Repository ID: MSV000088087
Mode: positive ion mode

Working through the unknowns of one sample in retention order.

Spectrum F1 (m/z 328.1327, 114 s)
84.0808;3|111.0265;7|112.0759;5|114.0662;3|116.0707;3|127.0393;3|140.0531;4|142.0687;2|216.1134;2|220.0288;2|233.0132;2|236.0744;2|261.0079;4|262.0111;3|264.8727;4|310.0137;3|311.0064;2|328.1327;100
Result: Fragments with one fitting formula: 127.0393 C6H7O3+, 116.0707 C5H10NO2+, 114.0662 C4H8N3O+, 112.0759 C6H10NO+, 84.0808 C5H10N+. No confident formula. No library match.

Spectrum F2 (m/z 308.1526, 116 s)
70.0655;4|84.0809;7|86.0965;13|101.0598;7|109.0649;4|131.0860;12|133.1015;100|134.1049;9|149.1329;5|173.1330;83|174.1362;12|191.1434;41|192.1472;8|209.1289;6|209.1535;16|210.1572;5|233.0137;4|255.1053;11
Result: Fragments with one fitting formula: 173.1330 C13H17+, 133.1015 C10H13+, 131.0860 C10H11+, 101.0598 C5H9O2+, 86.0965 C5H12N+, 84.0809 C5H10N+. No confident formula. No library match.

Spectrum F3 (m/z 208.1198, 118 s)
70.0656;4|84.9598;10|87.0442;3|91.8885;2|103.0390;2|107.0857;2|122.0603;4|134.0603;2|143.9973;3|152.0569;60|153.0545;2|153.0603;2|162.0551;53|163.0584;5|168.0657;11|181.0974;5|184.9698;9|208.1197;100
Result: Neutral losses: C4H8 to 152.0569. Fragments with one fitting formula: 70.0656 C4H8N+. No confident formula. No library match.

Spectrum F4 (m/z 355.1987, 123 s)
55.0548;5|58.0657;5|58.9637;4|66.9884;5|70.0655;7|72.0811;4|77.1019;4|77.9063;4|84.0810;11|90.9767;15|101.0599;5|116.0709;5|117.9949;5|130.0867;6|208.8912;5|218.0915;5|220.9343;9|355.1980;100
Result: Fragments with one fitting formula: 130.0867 C6H12NO2+, 116.0709 C5H10NO2+, 101.0599 C5H9O2+, 84.0810 C5H10N+, 72.0811 C4H10N+, 70.0655 C4H8N+, 58.0657 C3H8N+, 55.0548 C4H7+. No confident formula. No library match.

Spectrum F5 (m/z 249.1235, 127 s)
55.0547;2 C4H7+ (loss of C9H10N2O3)|70.0654;4 C4H8N+ (loss of C9H9NO3)|72.0813;2 C4H10N+ (loss of C9H7NO3)|79.0514;2|86.0965;2 C5H12N+ (loss of C8H5NO3)|101.0600;5 C5H9O2+ (loss of C8H8N2O)|122.1477;2|149.0711;7 C8H9N2O+ (loss of C5H8O2)|150.0552;2 C8H8NO2+ (loss of C5H9NO)|151.1230;10 C9H15N2+ (loss of C4H2O3)|175.0865;2 C10H11N2O+ (loss of C3H6O2)|180.2315;2|187.1127;2|190.1826;2|208.9444;2|226.9226;2|231.0456;2|249.1235;100 precursor
Result: Ion formula probably C13H17N2O3+. Confidence 0.70.

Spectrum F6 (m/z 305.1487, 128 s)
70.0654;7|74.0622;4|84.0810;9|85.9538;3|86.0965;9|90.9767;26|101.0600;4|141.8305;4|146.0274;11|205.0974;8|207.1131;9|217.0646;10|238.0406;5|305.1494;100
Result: Ion formula probably C16H21N2O4+. A better scan would help confirm this.

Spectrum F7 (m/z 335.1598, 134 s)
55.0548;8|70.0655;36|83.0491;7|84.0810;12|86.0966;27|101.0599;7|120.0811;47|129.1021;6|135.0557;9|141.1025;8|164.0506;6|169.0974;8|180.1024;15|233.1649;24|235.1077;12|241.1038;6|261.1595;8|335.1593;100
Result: Neutral losses: C2H2O3 to 261.1595. Fragments with one fitting formula: 169.0974 C8H13N2O2+, 141.1025 C7H13N2O+, 120.0811 C8H10N+, 101.0599 C5H9O2+, 86.0966 C5H12N+, 84.0810 C5H10N+, 83.0491 C5H7O+, 70.0655 C4H8N+, 55.0548 C4H7+. Ranked ion formulas (unconfirmed): C17H23N2O5+ (score 0.32, explains 89%). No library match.

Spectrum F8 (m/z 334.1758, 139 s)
55.0548;7 C4H7+|70.0655;20 C4H8N+|72.0812;6 C4H10N+|84.0811;10 C5H10N+|85.0650;5 C5H9O+|86.0967;8 C5H12N+|101.0602;6 C5H9O2+|120.0811;9 C8H10N+|121.0653;5 C8H9O+|130.0867;4 C6H12NO2+|146.0963;4 C10H12N+ (loss of C7H12N2O4)|155.1182;9 C8H15N2O+ (loss of C9H9NO3)|217.1327;4|234.1245;16 C12H16N3O2+ (loss of C5H8O2)|235.1076;19 C12H15N2O3+ (loss of C5H9NO)|275.1651;4|318.0039;4|334.1764;100 precursor
Result: C17H24N3O4+; most likely C17H23N3O4 as [M+H]+. No structure assigned. A better scan would help confirm this. Confidence 0.82.
Structure candidates for C17H23N3O4 [M+H]+, most likely first: Ala-Phe-Pro, CC(N)C(=O)NC(Cc1ccccc1)C(=O)N1CCCC1C(=O)O (16%) | Ala-Pro-Phe, CC(N)C(=O)N1CCCC1C(=O)NC(Cc1ccccc1)C(=O)O (4%) | none of these (80%)

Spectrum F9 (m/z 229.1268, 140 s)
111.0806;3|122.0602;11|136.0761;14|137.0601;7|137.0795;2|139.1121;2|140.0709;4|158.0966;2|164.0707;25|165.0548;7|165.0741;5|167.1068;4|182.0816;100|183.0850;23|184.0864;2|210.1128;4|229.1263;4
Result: C11H18NO4+; most likely C11H17NO4 as [M+H]+. No structure assigned. What was isolated is the M+1 isotope of that ion. Confidence 0.89.

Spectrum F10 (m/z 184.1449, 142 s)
55.0548;2|69.0702;1|83.0857;3 C6H11+ (loss of C3H7N3O)|84.9598;5|100.1121;12 C6H14N+ (loss of C3H4N2O)|109.0650;2|113.9640;3|114.1280;44 C7H16N+ (loss of C2H2N2O)|114.9564;1|114.9677;2|115.1313;4|115.9645;1|117.9800;3|123.0807;1|138.0918;1|156.1497;11 C8H18N3+ (loss of CO)|168.1021;2|184.1449;100 precursor
Result: Ion formula probably C9H18N3O+. Confidence 0.53.
Structure candidates for C9H17N3O [M+H]+, most likely first: CCCCCC1C(=O)N=C(N)N1C (in silico) (12%) | none of these (88%)

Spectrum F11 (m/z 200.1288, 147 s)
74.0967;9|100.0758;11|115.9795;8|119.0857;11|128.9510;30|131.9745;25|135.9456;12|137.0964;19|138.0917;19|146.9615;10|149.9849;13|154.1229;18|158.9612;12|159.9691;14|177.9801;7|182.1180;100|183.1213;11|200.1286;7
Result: Neutral losses: H2O to 182.1180, CH2O2 to 154.1229. Ranked ion formulas (unconfirmed): C10H18NO3+ (score 0.79, explains 46%). If right, neutral C10H17NO3, [M+H]+. If C10H18NO3+: assigned ions: 182.1180 C10H16NO2+, 154.1229 C9H16NO+, 138.0917 C8H12NO+, 137.0964 C9H13O+, 119.0857 C9H11+, 100.0758 C5H10NO+, 74.0967 C4H12N+. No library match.

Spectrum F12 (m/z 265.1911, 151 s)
55.0548;27 C4H7+|59.0497;3 C3H7O+|83.0493;9 C5H7O+ (loss of C10H18N2O)|100.0759;3 C5H10NO+ (loss of C10H15NO)|101.0599;39 C5H9O2+ (loss of C10H16N2)|120.0810;4 C8H10N+ (loss of C7H15NO2)|122.0714;4|123.0920;5 C7H11N2+ (loss of C8H14O2)|138.0917;5 C8H12NO+ (loss of C7H13NO)|165.1019;4 C9H13N2O+ (loss of C6H12O)|165.1389;50 C10H17N2+ (loss of C5H8O2)|166.1422;5|220.1333;5 C13H18NO2+ (loss of C2H7N)|221.1282;3 C12H17N2O2+ (loss of C3H8)|242.0876;3|247.1083;4|253.1185;5|265.1912;100 precursor
Result: Ion formula probably C15H25N2O2+. Confidence 0.63.

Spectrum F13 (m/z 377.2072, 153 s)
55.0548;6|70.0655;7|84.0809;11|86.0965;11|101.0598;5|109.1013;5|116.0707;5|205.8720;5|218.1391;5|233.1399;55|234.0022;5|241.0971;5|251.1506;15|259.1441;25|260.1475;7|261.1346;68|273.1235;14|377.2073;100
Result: Ion formula probably C20H29N2O5+. Another ion of the same compound would help confirm this.

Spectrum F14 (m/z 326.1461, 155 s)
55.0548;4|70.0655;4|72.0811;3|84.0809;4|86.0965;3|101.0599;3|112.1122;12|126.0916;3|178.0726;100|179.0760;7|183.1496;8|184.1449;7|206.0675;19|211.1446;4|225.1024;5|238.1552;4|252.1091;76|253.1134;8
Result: Fragments with one fitting formula: 112.1122 C7H14N+. No confident formula. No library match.

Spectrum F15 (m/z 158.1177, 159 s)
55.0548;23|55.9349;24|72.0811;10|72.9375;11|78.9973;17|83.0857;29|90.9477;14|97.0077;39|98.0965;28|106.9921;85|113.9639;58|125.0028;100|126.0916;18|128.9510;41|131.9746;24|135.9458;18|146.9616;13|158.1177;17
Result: C8H16NO2+; most likely C8H15NO2 as [M+H]+. No structure assigned. Some main peaks are unassigned, so the spectrum may be mixed.
